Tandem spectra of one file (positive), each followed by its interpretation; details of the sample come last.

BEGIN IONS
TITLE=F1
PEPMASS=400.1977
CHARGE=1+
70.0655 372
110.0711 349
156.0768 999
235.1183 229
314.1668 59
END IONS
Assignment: Tentatively NC(Cc1ccccc1)C(=O)N1CCCC1C(=O)NC(Cc1cnc[nH]1)C(=O)O or a related isomer (C20H25N5O4, [M+H]+). Class: Polypeptides. Confidence 0.60. RT = 40 s.
Peak formulas, by exact mass: 235.1183: C11H15N4O2+; 156.0768: C6H10N3O2+; 110.0711: C5H8N3+; 70.0655: C4H8N+
Ranked candidates for C20H25N5O4 [M+H]+: NC(Cc1ccccc1)C(=O)N1CCCC1C(=O)NC(Cc1cnc[nH]1)C(=O)O: 0.60; O=C(O)C(Cc1cnc[nH]1)NC(=O)C(Cc1ccccc1)NC(=O)C1CCCN1: 0.12; other: 0.28

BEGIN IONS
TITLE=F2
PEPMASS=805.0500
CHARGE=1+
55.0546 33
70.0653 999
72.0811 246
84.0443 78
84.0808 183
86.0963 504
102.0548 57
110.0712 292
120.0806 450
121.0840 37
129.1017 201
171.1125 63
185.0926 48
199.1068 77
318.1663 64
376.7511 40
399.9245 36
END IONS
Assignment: Low-mass fragments fit 120.0806 C8H10N+, 110.0712 C5H8N3+, 102.0548 C4H8NO2+, 86.0963 C5H12N+, 84.0808 C5H10N+, 84.0443 C4H6NO+, 72.0811 C4H10N+, 70.0653 C4H8N+. RT = 239 s

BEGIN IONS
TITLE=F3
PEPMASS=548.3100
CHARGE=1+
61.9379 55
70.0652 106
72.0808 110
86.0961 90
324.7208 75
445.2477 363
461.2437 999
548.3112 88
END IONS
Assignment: Ranked ion formulas (unconfirmed): C32H42N3O5+ 0.17. Low-mass fragments fit 86.0961 C5H12N+, 72.0808 C4H10N+, 70.0652 C4H8N+. RT = 256 s

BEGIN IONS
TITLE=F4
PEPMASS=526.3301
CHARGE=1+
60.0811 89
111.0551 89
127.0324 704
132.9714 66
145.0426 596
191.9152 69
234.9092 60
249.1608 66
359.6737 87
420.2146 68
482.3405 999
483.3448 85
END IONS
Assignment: Precursor loses CO2 to 482.3405. Low-mass fragments fit 111.0551 C5H7N2O+, 60.0811 C3H10N+. RT = 257 s

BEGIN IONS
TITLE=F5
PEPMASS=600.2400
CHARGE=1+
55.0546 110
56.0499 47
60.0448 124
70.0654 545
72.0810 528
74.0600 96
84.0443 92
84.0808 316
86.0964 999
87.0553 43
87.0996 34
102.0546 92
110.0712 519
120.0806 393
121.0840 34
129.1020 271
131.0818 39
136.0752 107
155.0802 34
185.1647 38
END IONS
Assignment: Low-mass fragments fit 129.1020 C6H13N2O+, 120.0806 C8H10N+, 110.0712 C5H8N3+, 102.0546 C4H8NO2+, 86.0964 C5H12N+, 84.0808 C5H10N+, 84.0443 C4H6NO+, 74.0600 C3H8NO+, 72.0810 C4H10N+, 70.0654 C4H8N+, 60.0448 C2H6NO+, 55.0546 C4H7+. RT = 269 s

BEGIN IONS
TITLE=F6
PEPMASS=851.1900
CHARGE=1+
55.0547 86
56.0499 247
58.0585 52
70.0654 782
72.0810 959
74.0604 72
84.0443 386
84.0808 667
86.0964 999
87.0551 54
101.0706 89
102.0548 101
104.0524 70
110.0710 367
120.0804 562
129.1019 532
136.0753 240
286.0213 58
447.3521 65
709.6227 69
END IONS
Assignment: Low-mass fragments fit 129.1019 C6H13N2O+, 120.0804 C8H10N+, 110.0710 C5H8N3+, 102.0548 C4H8NO2+, 101.0706 C4H9N2O+, 87.0551 C3H7N2O+, 86.0964 C5H12N+, 84.0808 C5H10N+, 84.0443 C4H6NO+, 74.0604 C3H8NO+, 72.0810 C4H10N+, 70.0654 C4H8N+, 56.0499 C3H6N+, 55.0547 C4H7+. RT = 270 s

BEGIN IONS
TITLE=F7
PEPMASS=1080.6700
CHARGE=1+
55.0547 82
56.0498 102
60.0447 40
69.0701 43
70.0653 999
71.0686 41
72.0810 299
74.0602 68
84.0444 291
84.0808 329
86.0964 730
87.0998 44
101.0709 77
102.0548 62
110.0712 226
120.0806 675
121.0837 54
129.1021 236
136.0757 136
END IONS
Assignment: Low-mass fragments fit 136.0757 C8H10NO+, 129.1021 C6H13N2O+, 120.0806 C8H10N+, 110.0712 C5H8N3+, 102.0548 C4H8NO2+, 101.0709 C4H9N2O+, 86.0964 C5H12N+, 84.0808 C5H10N+, 84.0444 C4H6NO+, 74.0602 C3H8NO+, 72.0810 C4H10N+, 70.0653 C4H8N+, 56.0498 C3H6N+, 55.0547 C4H7+. RT = 277 s

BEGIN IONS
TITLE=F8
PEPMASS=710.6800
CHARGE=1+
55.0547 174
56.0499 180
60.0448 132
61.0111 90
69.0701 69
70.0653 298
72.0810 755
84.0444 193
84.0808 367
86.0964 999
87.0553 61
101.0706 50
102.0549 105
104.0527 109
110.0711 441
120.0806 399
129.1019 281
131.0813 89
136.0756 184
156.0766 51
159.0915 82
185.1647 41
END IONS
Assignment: Low-mass fragments fit 159.0915 C10H11N2+, 156.0766 C6H10N3O2+, 136.0756 C8H10NO+, 131.0813 C5H11N2O2+, 129.1019 C6H13N2O+, 120.0806 C8H10N+, 110.0711 C5H8N3+, 102.0549 C4H8NO2+, 87.0553 C3H7N2O+, 86.0964 C5H12N+, 84.0808 C5H10N+, 84.0444 C4H6NO+, 72.0810 C4H10N+, 70.0653 C4H8N+, 69.0701 C5H9+, 60.0448 C2H6NO+, 56.0499 C3H6N+, 55.0547 C4H7+. RT = 288 s

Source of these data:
Source: Mus musculus
Acquired on: Q Exactive
Preparation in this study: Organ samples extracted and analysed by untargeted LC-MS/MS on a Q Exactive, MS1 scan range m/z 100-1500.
This injection: material: trachea; sex: female
Dataset: ABX 3D Mouse Plates 22-28
